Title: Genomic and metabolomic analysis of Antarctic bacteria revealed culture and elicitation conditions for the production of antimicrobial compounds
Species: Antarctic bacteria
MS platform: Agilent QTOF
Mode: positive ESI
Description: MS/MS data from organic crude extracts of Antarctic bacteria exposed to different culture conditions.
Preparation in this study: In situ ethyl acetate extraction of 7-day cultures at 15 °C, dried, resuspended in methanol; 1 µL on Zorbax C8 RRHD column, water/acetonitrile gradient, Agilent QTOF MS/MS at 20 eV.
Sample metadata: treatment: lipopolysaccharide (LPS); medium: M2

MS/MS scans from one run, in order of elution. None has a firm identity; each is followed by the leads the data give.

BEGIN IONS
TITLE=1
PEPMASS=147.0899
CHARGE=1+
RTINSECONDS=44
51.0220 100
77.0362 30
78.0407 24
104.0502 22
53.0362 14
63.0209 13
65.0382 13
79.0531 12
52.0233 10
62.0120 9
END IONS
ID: Likely formula C9H10N2 ([M+H]+, ion C9H11N2+). A better scan would help confirm this. Estimated probability 0.91.
Candidates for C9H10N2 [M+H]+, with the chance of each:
- 32% Dimethylbenzimidazole, Cc1cc2nc[nH]c2cc1C
- 7% 2,6-dimethyl-1H-benzimidazole, Cc1ccc2nc(C)[nH]c2c1
- 61% not listed
Peak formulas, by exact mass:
- 104.0502 C7H6N+ (C2H5N lost)
- 79.0531 C6H7+ (C3H4N2 lost)
- 65.0382 C5H5+ (C4H6N2 lost)
- 51.0220 C4H3+ (C5H8N2 lost)

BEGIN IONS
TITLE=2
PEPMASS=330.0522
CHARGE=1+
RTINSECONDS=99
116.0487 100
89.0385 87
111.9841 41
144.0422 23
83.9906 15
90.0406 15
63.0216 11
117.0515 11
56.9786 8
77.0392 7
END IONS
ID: [M+H]+ of C15H11N3O4S; best candidate, uncertain: Indolokine A3, O=C(O)CNC(=O)c1csc(C(=O)c2c[nH]c3ccccc23)n1. Estimated probability 0.53.
Candidates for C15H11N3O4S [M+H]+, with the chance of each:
- 53% Indolokine A3, O=C(O)CNC(=O)c1csc(C(=O)c2c[nH]c3ccccc23)n1
- 47% not listed
Peak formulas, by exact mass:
- 116.0487 C8H6N+
- 111.9841 C4H2NOS+
- 89.0385 C7H5+
- 83.9906 C3H2NS+
- 77.0392 C6H5+
- 63.0216 C5H3+
- 56.9786 C2HS+

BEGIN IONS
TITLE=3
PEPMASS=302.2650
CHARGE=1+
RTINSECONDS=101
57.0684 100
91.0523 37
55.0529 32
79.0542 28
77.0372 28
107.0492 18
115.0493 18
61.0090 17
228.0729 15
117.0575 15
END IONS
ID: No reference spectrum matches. Tentative formulas, best first: C17H36NO3+ (score 0.13, explains 74%). Low-mass fragments fit 79.0542 C6H7+, 57.0684 C4H9+, 55.0529 C4H7+.
